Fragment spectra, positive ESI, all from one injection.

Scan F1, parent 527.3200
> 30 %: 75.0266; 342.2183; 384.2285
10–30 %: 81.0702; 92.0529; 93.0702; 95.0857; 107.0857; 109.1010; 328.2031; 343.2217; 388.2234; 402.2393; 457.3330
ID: Small ions: 109.1010 C8H13+, 107.0857 C8H11+, 95.0857 C7H11+, 93.0702 C7H9+, 81.0702 C6H9+. tR 244 s.

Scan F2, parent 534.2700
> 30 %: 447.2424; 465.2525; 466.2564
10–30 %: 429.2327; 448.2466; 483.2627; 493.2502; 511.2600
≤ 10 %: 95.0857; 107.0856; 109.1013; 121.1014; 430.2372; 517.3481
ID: Small ions: 121.1014 C9H13+, 109.1013 C8H13+, 107.0856 C8H11+, 95.0857 C7H11+. Formula candidates: C29H41KN3O4+, score 0.42. tR 245 s.

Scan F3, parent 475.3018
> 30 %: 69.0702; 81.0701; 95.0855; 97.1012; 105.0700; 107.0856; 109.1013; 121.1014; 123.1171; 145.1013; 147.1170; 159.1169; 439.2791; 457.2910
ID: Precursor loses H2O to 457.2910, 2 H2O to 439.2791. Ion formula probably C28H43O6+. A better scan would help confirm this. Estimated probability 0.75. tR 245 s.

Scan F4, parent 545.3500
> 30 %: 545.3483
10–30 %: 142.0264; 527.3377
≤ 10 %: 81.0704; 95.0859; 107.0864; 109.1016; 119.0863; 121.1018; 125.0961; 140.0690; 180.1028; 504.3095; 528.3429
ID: Precursor loses H2O to 527.3377. Ion formula probably C32H49O7+. A better scan would help confirm this. Estimated probability 0.69. tR 246 s.

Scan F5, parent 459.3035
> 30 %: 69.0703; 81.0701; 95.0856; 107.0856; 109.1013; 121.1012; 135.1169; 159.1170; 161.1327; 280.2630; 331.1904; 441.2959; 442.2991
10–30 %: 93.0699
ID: Small ions: 121.1012 C9H13+, 109.1013 C8H13+, 107.0856 C8H11+, 95.0856 C7H11+, 81.0701 C6H9+. Formula candidates: C23H43N2O7+, score 0.21. tR 246 s.

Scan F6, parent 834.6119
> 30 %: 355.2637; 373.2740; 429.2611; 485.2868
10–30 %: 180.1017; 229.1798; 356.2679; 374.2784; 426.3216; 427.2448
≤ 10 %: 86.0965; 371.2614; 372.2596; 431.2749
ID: Assigned ions: 427.2448 C33H31+, 426.3216 C24H44NO5+, 373.2740 C24H37O3+, 355.2637 C24H35O2+, 229.1798 C13H25O3+, 180.1017 C10H14NO2+. Ion formula probably C48H84NO10+. Estimated probability 0.53. tR 246 s.

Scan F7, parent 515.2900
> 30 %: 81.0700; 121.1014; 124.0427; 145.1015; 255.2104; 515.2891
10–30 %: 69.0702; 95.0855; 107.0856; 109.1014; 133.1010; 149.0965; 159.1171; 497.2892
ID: Small ions: 145.1015 C11H13+, 133.1010 C10H13+, 121.1014 C9H13+, 107.0856 C8H11+, 81.0700 C6H9+. tR 247 s.

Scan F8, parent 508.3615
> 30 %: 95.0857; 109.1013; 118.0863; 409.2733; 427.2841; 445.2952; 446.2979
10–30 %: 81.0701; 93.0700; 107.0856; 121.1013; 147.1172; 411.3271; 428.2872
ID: Main product ions: 445.2952 C27H41O5+, 427.2841 C27H39O4+, 109.1013 C8H13+. Ion formula probably C29H50NO6+. Estimated probability 0.77. tR 247 s.

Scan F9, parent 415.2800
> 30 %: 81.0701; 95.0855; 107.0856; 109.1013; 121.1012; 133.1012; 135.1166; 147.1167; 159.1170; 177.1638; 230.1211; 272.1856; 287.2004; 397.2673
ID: Assigned ions: 177.1638 C13H21+, 121.1012 C9H13+, 109.1013 C8H13+, 107.0856 C8H11+, 95.0855 C7H11+, 81.0701 C6H9+. Ion formula C24H40NaO4+; adduct and structure open. Estimated probability 1.00. tR 247 s.

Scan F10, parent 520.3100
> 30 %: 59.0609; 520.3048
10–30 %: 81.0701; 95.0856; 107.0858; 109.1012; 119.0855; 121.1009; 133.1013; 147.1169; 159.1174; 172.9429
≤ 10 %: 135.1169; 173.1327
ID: Small ions: 133.1013 C10H13+, 121.1009 C9H13+, 109.1012 C8H13+, 107.0858 C8H11+, 59.0609 C2H7N2+. tR 247 s.

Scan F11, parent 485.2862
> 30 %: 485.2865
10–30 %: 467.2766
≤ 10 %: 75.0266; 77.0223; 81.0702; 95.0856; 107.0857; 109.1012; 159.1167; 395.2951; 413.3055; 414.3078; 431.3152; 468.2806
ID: Precursor loses H2O to 467.2766. Ion C27H42NaO6+, likely [M+Na]+ of C27H42O6; structure open. A better scan would help confirm this. Estimated probability 0.80. tR 247 s.

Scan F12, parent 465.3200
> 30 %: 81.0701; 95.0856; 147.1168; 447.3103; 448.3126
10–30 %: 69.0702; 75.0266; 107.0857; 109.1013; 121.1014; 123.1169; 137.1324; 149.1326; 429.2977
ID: Precursor loses H2O to 447.3103, 2 H2O to 429.2977. Ion formula probably C27H45O6+. A better scan would help confirm this. Estimated probability 0.75. tR 248 s.

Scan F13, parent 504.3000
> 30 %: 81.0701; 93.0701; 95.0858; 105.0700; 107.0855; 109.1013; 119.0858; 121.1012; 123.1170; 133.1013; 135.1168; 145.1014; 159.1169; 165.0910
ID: Small ions: 121.1012 C9H13+, 109.1013 C8H13+, 107.0855 C8H11+, 95.0858 C7H11+, 81.0701 C6H9+. Formula candidates: C25H46NO7S+, score 0.26. tR 248 s.

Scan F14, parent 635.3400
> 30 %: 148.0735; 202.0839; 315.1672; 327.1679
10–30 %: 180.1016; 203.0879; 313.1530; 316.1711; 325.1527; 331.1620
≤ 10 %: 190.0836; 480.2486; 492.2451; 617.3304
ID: Fragments: 202.0839 C10H13NNaO2+, 180.1016 C10H14NO2+, 148.0735 C7H11NNaO+. Ion formula probably C33H48N4NaO7+. Estimated probability 0.69. tR 249 s.

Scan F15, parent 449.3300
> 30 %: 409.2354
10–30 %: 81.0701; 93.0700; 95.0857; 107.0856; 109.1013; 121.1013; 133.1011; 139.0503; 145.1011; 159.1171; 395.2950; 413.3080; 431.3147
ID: Precursor loses 2 H2O to 413.3080. Small ions: 159.1171 C12H15+, 121.1013 C9H13+, 109.1013 C8H13+, 107.0856 C8H11+, 95.0857 C7H11+. tR 249 s.

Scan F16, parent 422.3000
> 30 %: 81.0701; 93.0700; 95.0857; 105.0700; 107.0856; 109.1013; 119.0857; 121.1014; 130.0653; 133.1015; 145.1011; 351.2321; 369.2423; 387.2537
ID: Small ions: 130.0653 C9H8N+, 109.1013 C8H13+, 95.0857 C7H11+, 93.0700 C7H9+, 81.0701 C6H9+. Formula candidates: C23H40N3O4+, score 0.12. tR 249 s.

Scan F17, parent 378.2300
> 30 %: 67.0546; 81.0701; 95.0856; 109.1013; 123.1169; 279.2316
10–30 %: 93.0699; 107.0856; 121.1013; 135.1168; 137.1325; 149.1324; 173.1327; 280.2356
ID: Assigned ions: 279.2316 C18H31O2+, 95.0856 C7H11+, 81.0701 C6H9+. Ion C18H36NO5S+, likely [M+NH4]+ of C18H32O5S; structure open. Estimated probability 0.81. tR 249 s.

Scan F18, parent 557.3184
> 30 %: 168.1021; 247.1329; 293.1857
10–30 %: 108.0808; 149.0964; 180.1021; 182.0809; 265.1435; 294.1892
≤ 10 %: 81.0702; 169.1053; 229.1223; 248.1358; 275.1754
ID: Small ions: 108.0808 C7H10N+, 81.0702 C6H9+. tR 250 s.

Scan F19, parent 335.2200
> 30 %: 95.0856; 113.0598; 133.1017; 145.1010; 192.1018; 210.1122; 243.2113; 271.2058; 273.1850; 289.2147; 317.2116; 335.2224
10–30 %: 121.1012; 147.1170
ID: Precursor loses CH2O2 to 289.2147, CH2O2 + H2O to 271.2058. Formula candidates: C20H31O4+, score 0.83. Under C20H31O4+: main product ions: 271.2058 C19H27O+, 113.0598 C6H9O2+. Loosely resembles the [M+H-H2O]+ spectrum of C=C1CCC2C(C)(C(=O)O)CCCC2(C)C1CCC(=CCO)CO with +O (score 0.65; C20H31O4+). tR 250 s.

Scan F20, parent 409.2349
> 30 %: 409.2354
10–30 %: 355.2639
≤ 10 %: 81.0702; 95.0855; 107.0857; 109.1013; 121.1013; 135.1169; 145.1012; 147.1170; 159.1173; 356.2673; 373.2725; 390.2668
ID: Assigned ions: 159.1173 C12H15+, 135.1169 C10H15+, 107.0857 C8H11+, 95.0855 C7H11+. Ion formula probably C24H34NaO4+. Estimated probability 0.60. tR 250 s.

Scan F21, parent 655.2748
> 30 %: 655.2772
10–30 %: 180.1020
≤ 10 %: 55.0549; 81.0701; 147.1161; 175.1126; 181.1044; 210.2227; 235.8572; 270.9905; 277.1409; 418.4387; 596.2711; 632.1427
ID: Small ions: 81.0701 C6H9+, 55.0549 C4H7+. tR 250 s.

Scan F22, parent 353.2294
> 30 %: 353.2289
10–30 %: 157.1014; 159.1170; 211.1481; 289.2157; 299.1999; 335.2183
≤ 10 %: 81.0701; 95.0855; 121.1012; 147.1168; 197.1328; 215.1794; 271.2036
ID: Precursor loses H2O to 335.2183. Small ions: 159.1170 C12H15+, 157.1014 C12H13+, 147.1168 C11H15+, 121.1012 C9H13+, 95.0855 C7H11+. tR 251 s.

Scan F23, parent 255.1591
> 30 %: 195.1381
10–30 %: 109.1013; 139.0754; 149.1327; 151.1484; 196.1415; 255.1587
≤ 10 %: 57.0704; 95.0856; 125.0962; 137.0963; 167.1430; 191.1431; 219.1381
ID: Precursor loses C2H4O2 to 195.1381, C6H10O4 to 109.1013. Fragments: 195.1381 C12H19O2+, 109.1013 C8H13+. Ion C14H23O4+, likely [M+H]+ of C14H22O4; structure open. Estimated probability 0.89. tR 251 s.

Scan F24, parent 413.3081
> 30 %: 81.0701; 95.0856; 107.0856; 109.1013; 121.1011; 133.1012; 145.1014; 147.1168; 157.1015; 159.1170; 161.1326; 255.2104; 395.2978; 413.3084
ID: Precursor loses H2O to 395.2978. Ion formula probably C27H41O3+. A better scan would help confirm this. Estimated probability 0.74. tR 251 s.

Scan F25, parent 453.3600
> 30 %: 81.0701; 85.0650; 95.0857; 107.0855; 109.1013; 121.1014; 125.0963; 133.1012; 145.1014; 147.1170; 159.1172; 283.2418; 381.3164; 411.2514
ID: Assigned ions: 381.3164 C27H41O+, 125.0963 C8H13O+, 121.1014 C9H13+, 109.1013 C8H13+, 85.0650 C5H9O+, 81.0701 C6H9+. Tentatively 5beta-Bufol, CC(CCCC(C)(O)CO)C1CCC2C3C(O)CC4CC(O)CCC4(C)C3CC(O)C12C or a related isomer (C27H48O5, [M+H]+). Likely class: Steroids and steroid derivatives. Estimated probability 0.56. tR 253 s.

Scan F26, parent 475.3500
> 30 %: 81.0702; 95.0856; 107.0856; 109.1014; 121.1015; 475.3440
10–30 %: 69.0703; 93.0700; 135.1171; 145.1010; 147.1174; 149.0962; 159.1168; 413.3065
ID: Small ions: 121.1015 C9H13+, 109.1014 C8H13+, 107.0856 C8H11+, 95.0856 C7H11+, 81.0702 C6H9+. Formula candidates: C28H47N2O4+, score 0.34; C23H47N4O6+, score 0.09. tR 253 s.

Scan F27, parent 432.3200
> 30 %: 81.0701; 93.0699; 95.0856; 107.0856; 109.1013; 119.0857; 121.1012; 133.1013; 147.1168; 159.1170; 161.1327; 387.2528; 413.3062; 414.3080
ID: Ion formula probably C27H43O4+. What was isolated is the M+1 isotope of that ion. Estimated probability 0.88. tR 254 s.

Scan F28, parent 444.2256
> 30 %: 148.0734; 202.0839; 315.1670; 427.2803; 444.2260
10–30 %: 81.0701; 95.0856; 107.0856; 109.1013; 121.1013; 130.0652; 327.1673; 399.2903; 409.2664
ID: Ion formula probably C25H31N3NaO3+. A better scan would help confirm this. Estimated probability 0.87. tR 254 s.

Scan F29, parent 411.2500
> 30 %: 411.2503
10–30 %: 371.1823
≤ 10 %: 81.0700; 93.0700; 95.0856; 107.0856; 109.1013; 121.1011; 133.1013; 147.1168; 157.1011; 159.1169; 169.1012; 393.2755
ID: Main product ions: 107.0856 C8H11+, 95.0856 C7H11+, 81.0700 C6H9+. Ion C24H36NaO4+, likely [M+Na]+ of C24H36O4; structure open. Estimated probability 0.77. tR 255 s.

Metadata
Species: Rattus norvegicus
MS platform: Q Exactive
Study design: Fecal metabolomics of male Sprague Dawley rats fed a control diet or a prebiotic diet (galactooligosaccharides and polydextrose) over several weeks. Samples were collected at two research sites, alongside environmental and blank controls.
Material: feces
Dataset: ONR RatStudy
Tags: Sleep Deprivation
MassIVE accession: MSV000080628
